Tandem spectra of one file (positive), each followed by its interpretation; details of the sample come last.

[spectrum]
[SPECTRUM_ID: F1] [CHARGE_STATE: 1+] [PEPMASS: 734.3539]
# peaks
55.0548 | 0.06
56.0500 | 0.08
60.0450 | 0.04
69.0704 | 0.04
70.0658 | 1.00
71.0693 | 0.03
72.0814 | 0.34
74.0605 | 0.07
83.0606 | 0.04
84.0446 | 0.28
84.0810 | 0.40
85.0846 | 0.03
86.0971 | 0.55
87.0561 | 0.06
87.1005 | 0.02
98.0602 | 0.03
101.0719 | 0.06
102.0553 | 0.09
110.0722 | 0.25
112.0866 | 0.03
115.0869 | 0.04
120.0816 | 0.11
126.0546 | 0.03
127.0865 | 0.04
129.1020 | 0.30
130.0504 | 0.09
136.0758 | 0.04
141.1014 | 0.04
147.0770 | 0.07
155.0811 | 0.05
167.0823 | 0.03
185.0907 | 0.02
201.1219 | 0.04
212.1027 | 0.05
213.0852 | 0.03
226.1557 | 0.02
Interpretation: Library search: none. Formula: undetermined. By mass alone: 130.0504 C5H8NO3+, 120.0816 C8H10N+, 102.0553 C4H8NO2+, 86.0971 C5H12N+, 84.0810 C5H10N+, 84.0446 C4H6NO+, 72.0814 C4H10N+, 70.0658 C4H8N+. Commonly read as 86.0971 (leucine or isoleucine immonium), 84.0810 (lysine or pipecolate immonium), 84.0446 (glutamate or glutamine fragment), though other structures fit.

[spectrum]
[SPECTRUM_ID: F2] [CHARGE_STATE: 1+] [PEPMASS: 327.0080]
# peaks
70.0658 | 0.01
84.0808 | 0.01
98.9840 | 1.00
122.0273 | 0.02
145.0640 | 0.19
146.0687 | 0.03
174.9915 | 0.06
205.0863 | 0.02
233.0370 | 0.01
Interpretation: Ion C9H19Cl3O4P+, likely [M+H]+ of C9H18Cl3O4P; structure open. Class: Organic phosphoric acids and derivatives. A better scan would help confirm this. Confidence 0.73.
Candidates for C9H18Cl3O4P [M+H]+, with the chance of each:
0.33 Tris(1-chloro-2-propyl)phosphate, CC(CCl)OP(=O)(OC(C)CCl)OC(C)CCl
0.10 Tris(2-chloropropyl) phosphate, CC(Cl)COP(=O)(OCC(C)Cl)OCC(C)Cl
0.57 other

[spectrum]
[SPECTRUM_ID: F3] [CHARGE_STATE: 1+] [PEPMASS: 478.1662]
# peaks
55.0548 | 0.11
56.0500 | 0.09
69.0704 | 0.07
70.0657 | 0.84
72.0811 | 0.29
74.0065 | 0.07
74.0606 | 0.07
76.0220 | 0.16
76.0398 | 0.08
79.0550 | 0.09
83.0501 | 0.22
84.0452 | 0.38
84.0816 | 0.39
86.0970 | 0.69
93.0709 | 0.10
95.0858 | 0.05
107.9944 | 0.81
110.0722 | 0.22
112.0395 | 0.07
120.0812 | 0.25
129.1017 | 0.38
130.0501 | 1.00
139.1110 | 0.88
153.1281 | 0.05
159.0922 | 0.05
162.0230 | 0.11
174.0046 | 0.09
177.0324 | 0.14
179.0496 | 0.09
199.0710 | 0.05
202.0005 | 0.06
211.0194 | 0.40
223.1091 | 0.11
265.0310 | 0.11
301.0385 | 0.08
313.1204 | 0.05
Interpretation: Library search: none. Formula: undetermined. By mass alone: 130.0501 C5H8NO3+, 120.0812 C8H10N+, 86.0970 C5H12N+, 84.0816 C5H10N+, 84.0452 C4H6NO+, 72.0811 C4H10N+, 70.0657 C4H8N+, 55.0548 C4H7+. Commonly read as 120.0812 (phenylalanine immonium), 86.0970 (leucine or isoleucine immonium), 84.0816 (lysine or pipecolate immonium), though other structures fit.

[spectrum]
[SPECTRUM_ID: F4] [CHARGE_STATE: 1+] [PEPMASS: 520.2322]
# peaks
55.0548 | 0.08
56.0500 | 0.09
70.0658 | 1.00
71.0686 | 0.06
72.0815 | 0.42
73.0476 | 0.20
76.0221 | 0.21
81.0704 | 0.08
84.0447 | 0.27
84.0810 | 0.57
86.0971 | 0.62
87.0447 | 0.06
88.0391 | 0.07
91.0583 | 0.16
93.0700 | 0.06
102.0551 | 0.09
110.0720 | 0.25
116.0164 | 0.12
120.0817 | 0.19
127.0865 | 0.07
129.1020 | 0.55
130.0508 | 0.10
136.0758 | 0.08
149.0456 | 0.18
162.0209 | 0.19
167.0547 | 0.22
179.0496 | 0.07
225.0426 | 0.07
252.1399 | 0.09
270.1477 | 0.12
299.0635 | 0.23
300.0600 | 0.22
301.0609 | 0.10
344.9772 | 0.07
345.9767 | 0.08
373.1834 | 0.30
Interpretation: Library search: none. Formula: undetermined. By mass alone: 130.0508 C5H8NO3+, 120.0817 C8H10N+, 110.0720 C5H8N3+, 86.0971 C5H12N+, 84.0810 C5H10N+, 84.0447 C4H6NO+, 72.0815 C4H10N+, 70.0658 C4H8N+. Commonly read as 120.0817 (phenylalanine immonium), 110.0720 (histidine immonium), 86.0971 (leucine or isoleucine immonium), though other structures fit.

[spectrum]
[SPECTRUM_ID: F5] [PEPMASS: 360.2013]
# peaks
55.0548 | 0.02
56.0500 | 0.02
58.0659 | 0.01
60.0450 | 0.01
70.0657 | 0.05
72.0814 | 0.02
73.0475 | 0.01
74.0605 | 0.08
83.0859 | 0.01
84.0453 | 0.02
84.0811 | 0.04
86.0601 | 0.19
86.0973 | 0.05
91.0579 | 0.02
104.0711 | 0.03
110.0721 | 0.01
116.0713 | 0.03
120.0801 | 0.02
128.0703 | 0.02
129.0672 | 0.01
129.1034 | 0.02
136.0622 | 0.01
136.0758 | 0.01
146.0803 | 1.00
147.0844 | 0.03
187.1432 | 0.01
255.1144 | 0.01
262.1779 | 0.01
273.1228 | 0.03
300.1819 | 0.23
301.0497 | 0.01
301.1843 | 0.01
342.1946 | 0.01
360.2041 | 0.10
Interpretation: The ion is C17H30NO7+.

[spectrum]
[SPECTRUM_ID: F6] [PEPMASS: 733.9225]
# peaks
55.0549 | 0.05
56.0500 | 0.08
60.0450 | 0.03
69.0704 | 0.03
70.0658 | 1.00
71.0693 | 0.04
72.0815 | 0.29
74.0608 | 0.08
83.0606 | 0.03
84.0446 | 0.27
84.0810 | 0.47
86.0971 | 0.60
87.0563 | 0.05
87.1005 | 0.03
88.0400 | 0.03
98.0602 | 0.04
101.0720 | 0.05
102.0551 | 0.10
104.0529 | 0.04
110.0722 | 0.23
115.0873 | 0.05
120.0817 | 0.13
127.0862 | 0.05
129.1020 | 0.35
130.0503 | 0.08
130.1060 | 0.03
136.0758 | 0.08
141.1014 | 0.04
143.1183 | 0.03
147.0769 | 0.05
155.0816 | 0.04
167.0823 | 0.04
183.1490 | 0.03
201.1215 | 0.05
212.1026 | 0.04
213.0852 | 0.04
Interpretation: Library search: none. Formula: undetermined. By mass alone: 120.0817 C8H10N+, 102.0551 C4H8NO2+, 86.0971 C5H12N+, 84.0810 C5H10N+, 84.0446 C4H6NO+, 72.0815 C4H10N+, 70.0658 C4H8N+, 56.0500 C3H6N+. Commonly read as 86.0971 (leucine or isoleucine immonium), 84.0810 (lysine or pipecolate immonium), 84.0446 (glutamate or glutamine fragment), though other structures fit.

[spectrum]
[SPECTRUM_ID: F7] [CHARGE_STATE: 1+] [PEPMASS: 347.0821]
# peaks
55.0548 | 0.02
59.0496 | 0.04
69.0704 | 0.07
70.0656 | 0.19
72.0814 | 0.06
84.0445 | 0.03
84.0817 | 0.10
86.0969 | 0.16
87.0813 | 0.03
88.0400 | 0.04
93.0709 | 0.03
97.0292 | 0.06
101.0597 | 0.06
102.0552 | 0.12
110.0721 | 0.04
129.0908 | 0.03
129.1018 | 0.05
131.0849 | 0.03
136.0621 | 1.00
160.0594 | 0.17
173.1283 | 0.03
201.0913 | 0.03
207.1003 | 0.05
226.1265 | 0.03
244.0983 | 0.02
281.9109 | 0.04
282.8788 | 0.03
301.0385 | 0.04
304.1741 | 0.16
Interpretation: The ion is C15H20KN2O3S+. This ion alone may not settle the call.

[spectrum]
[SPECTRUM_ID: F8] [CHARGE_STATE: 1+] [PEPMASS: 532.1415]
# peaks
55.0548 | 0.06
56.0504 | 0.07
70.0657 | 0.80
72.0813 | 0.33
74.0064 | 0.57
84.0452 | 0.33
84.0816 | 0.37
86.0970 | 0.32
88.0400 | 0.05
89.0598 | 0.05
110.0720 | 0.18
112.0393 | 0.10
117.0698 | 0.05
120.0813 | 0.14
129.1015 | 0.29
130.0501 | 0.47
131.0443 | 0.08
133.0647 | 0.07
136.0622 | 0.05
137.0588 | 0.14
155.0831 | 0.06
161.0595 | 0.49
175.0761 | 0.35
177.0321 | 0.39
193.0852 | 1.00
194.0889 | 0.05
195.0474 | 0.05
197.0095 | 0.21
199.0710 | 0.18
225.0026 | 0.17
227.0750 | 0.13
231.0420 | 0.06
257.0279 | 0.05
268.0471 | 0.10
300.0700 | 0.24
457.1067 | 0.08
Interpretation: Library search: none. Formula: undetermined. By mass alone: 130.0501 C5H8NO3+, 120.0813 C8H10N+, 110.0720 C5H8N3+, 86.0970 C5H12N+, 84.0816 C5H10N+, 84.0452 C4H6NO+, 72.0813 C4H10N+, 70.0657 C4H8N+. Commonly read as 110.0720 (histidine immonium), 86.0970 (leucine or isoleucine immonium), 84.0816 (lysine or pipecolate immonium), though other structures fit.

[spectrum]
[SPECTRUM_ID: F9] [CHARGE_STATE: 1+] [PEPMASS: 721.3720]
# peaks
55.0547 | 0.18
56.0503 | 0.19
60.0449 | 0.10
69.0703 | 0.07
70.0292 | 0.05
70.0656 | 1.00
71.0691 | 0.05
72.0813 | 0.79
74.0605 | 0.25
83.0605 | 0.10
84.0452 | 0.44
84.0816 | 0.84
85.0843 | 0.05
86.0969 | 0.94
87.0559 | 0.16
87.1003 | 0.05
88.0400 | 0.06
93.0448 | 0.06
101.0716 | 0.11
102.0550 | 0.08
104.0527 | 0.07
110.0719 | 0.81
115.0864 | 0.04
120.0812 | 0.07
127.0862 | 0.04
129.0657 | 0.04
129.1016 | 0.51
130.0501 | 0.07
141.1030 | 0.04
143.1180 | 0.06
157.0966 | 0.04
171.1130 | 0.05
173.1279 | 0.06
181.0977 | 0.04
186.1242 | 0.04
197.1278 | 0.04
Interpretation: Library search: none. Formula: undetermined. By mass alone: 110.0719 C5H8N3+, 86.0969 C5H12N+, 84.0816 C5H10N+, 84.0452 C4H6NO+, 74.0605 C3H8NO+, 72.0813 C4H10N+, 70.0656 C4H8N+, 56.0503 C3H6N+. Commonly read as 110.0719 (histidine immonium), 86.0969 (leucine or isoleucine immonium), 84.0816 (lysine or pipecolate immonium), though other structures fit.

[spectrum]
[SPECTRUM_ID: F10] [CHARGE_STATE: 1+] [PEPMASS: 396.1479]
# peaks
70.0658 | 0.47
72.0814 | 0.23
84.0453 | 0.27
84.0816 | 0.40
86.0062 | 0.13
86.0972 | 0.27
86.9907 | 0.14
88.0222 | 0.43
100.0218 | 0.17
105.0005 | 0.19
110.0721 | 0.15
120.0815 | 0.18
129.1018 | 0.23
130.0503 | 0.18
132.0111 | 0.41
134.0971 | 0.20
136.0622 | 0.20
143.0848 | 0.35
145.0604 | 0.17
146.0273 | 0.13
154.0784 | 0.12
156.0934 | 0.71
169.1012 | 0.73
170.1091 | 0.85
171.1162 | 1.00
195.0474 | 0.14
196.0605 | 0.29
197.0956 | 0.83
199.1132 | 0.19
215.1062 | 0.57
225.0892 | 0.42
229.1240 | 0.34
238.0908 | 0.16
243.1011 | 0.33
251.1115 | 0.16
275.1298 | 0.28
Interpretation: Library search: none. Formula: undetermined. By mass alone: 169.1012 C13H13+, 136.0622 C5H6N5+, 134.0971 C9H12N+, 130.0503 C5H8NO3+, 86.0972 C5H12N+, 84.0816 C5H10N+, 72.0814 C4H10N+, 70.0658 C4H8N+. Commonly read as 136.0622 (protonated adenine), 86.0972 (leucine or isoleucine immonium), 84.0816 (lysine or pipecolate immonium), though other structures fit.

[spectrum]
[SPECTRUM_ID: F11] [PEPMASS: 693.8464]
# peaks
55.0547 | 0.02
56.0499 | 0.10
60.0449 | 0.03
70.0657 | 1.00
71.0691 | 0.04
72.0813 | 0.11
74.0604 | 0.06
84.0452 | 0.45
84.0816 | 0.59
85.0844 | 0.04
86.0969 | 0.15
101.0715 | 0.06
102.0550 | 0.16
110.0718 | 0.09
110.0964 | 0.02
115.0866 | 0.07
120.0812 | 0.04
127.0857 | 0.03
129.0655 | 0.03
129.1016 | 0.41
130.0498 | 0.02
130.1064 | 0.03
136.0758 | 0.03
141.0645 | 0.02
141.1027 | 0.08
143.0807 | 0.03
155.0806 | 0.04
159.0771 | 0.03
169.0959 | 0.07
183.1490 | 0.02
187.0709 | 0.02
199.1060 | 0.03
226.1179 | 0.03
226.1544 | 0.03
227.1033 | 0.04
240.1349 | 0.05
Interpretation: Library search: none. Formula: undetermined. By mass alone: 110.0718 C5H8N3+, 102.0550 C4H8NO2+, 86.0969 C5H12N+, 84.0816 C5H10N+, 84.0452 C4H6NO+, 72.0813 C4H10N+, 70.0657 C4H8N+, 56.0499 C3H6N+. Commonly read as 86.0969 (leucine or isoleucine immonium), 84.0816 (lysine or pipecolate immonium), 84.0452 (glutamate or glutamine fragment), though other structures fit.

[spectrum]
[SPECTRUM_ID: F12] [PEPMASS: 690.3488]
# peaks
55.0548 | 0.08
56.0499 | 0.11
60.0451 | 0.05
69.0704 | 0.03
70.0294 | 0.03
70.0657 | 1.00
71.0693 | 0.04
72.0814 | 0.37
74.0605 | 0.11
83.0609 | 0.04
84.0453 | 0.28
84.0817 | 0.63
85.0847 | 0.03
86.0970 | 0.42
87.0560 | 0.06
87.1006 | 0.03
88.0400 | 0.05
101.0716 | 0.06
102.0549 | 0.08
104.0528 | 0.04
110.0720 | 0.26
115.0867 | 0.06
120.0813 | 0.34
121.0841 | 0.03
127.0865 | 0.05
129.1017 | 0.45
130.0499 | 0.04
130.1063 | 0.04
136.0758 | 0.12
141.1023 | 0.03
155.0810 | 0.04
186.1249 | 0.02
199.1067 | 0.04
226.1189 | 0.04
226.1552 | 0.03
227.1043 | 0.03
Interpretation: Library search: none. Formula: undetermined. By mass alone: 120.0813 C8H10N+, 110.0720 C5H8N3+, 86.0970 C5H12N+, 84.0817 C5H10N+, 84.0453 C4H6NO+, 74.0605 C3H8NO+, 72.0814 C4H10N+, 70.0657 C4H8N+. Commonly read as 120.0813 (phenylalanine immonium), 110.0720 (histidine immonium), 86.0970 (leucine or isoleucine immonium), though other structures fit.

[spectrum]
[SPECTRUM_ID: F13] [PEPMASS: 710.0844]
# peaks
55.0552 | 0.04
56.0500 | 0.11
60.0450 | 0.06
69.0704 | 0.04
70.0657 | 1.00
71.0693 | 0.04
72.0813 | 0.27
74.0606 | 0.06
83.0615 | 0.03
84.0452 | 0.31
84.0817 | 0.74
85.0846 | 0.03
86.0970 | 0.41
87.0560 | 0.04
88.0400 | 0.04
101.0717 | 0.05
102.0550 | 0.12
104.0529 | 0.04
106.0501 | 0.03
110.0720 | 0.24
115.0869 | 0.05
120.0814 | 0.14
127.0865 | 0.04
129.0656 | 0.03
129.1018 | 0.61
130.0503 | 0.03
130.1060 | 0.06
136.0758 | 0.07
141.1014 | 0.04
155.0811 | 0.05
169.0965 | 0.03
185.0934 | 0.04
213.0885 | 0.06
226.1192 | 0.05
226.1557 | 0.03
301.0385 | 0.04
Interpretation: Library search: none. Formula: undetermined. By mass alone: 120.0814 C8H10N+, 110.0720 C5H8N3+, 102.0550 C4H8NO2+, 86.0970 C5H12N+, 84.0817 C5H10N+, 84.0452 C4H6NO+, 72.0813 C4H10N+, 70.0657 C4H8N+. Commonly read as 110.0720 (histidine immonium), 86.0970 (leucine or isoleucine immonium), 84.0817 (lysine or pipecolate immonium), though other structures fit.

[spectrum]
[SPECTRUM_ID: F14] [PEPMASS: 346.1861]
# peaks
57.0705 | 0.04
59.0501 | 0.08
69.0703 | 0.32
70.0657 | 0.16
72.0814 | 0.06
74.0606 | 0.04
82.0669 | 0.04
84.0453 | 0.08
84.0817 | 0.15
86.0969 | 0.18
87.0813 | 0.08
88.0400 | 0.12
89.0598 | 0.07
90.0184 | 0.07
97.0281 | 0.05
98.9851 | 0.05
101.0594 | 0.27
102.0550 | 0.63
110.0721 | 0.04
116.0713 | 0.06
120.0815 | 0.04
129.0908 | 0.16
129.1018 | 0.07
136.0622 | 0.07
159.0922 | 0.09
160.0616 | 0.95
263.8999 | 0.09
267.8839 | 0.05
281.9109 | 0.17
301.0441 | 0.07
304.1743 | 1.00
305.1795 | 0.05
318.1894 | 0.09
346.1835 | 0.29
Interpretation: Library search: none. Formula: undetermined. By mass alone: 159.0922 C10H11N2+, 102.0550 C4H8NO2+, 88.0400 C3H6NO2+, 87.0813 C5H11O+, 86.0969 C5H12N+, 84.0817 C5H10N+, 70.0657 C4H8N+, 69.0703 C5H9+. Commonly read as 86.0969 (leucine or isoleucine immonium), 84.0817 (lysine or pipecolate immonium), 70.0657 (proline immonium), though other structures fit.

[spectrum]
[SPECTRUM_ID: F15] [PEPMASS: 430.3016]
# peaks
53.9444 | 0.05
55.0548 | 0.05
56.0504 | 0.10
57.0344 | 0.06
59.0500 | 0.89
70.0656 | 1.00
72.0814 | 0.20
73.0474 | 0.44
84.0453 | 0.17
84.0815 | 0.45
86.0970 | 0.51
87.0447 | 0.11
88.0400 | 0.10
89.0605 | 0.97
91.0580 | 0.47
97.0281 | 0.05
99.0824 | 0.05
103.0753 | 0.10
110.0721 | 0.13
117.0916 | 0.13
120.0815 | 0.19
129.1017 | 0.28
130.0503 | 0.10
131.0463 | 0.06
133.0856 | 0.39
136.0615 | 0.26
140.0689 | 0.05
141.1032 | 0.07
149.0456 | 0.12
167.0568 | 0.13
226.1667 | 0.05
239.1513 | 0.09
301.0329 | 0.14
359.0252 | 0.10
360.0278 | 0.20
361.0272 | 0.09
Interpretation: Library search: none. Ranked ion formulas (unconfirmed): C20H40N5O5+ (score 0.18, explains 81%). By mass alone: 120.0815 C8H10N+, 89.0605 C4H9O2+, 86.0970 C5H12N+, 84.0815 C5H10N+, 84.0453 C4H6NO+, 72.0814 C4H10N+, 70.0656 C4H8N+, 59.0500 C3H7O+. Commonly read as 120.0815 (phenylalanine immonium), 89.0605 (polyethylene glycol unit), 86.0970 (leucine or isoleucine immonium), though other structures fit.

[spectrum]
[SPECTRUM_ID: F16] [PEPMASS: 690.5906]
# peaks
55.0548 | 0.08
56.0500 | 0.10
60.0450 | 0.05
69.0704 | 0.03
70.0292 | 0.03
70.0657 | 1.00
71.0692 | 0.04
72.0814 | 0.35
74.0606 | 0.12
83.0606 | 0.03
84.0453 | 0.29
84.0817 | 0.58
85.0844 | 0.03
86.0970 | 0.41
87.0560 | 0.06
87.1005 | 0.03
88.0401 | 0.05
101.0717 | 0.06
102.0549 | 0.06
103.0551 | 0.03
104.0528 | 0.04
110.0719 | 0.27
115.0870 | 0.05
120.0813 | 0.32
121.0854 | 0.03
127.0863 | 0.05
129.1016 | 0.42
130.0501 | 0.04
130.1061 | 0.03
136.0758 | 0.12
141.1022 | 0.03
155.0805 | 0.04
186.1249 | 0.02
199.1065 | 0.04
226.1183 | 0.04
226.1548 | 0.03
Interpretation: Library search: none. Formula: undetermined. By mass alone: 120.0813 C8H10N+, 110.0719 C5H8N3+, 86.0970 C5H12N+, 84.0817 C5H10N+, 84.0453 C4H6NO+, 74.0606 C3H8NO+, 72.0814 C4H10N+, 70.0657 C4H8N+. Commonly read as 120.0813 (phenylalanine immonium), 110.0719 (histidine immonium), 86.0970 (leucine or isoleucine immonium), though other structures fit.

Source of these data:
Source given for the study: Rattus norvegicus
MS platform: Thermo Q Exactive HF-X Orbitrap
Method: positive ion mode, reversed phase HSS T3
Sample metadata: chromatography: Reversed phase; ACQUITY UPLC HSS T3 (100 x 2.1mm,1.8um); material: Rat H9C2 cell line
Dataset: The metabolic effects of succinylation and desuccinylation of HADHB at lysine 292
